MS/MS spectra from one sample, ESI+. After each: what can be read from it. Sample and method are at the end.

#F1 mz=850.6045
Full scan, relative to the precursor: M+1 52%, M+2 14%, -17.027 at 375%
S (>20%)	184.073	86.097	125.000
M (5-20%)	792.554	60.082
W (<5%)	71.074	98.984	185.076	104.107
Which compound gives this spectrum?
By mass alone: 86.097 C5H12N+, 60.082 C3H10N+. It comes off at 5.5 min. Collision energy 40.

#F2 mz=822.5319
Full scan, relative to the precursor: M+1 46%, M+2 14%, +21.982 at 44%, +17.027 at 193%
S (>20%)	623.502	102.055 [C4H8NO2+]	184.073	91.055 [C7H7+]	79.055 [C6H7+]	95.086 [C7H11+]
M (5-20%)	81.070 [C6H9+]	67.055 [C5H7+]	86.097 [C5H12N+]	57.071 [C4H9+]	125.000 [C2H6O4P+]	131.085 [C10H11+]	117.070 [C9H9+]	105.070 [C8H9+]	93.070 [C7H9+]	185.076	71.086 [C5H11+]	313.272	109.101 [C8H13+]	119.085 [C9H11+]	58.066 [C3H8N+]	637.516	69.071 [C5H9+]	85.102 [C6H13+]	129.070 [C10H9+]
W (<5%)	107.086 [C8H11+]	157.101 [C12H13+]	133.101 [C10H13+]
Annotation?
Likely formula C45H76NO10P ([M+H]+, ion C45H77NO10P+). Likely class: Glycerophospholipids. It comes off at 5.5 min. Collision energy 40.
Candidates for C45H76NO10P [M+H]+, with the chance of each: CCC=CCC=CCC=CCC=CCC=CCC=CCCC(=O)OC(COC(=O)CCCCCCCCCCCCCCC)COP(=O)(O)OCCNCC(=O)O (in silico) 15%; CCC=CCC=CCC=CCC=CCC=CCC=CCCC(=O)OC(COC(=O)CCCCCCCCCCCCCCC)COP(=O)(O)OCCN(C)C(=O)O (in silico) 3%; none of these 82%

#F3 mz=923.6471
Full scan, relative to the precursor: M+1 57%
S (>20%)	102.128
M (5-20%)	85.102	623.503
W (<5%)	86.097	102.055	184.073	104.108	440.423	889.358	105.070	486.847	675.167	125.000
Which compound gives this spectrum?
By mass alone: 102.128 C6H16N+, 85.102 C6H13+. It comes off at 5.5 min. Collision energy 40.

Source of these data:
Organism or sample type: Mus musculus
Instrument: Thermo Q Exactive Plus Orbitrap
Treatment: transverse aortic constriction
Genotype: Fgf21 floxed control (wild type)
Time: 2 weeks post-surgery
Material: heart
Method: positive ion mode, reversed phase C18
This injection: sample source: Heart
Project: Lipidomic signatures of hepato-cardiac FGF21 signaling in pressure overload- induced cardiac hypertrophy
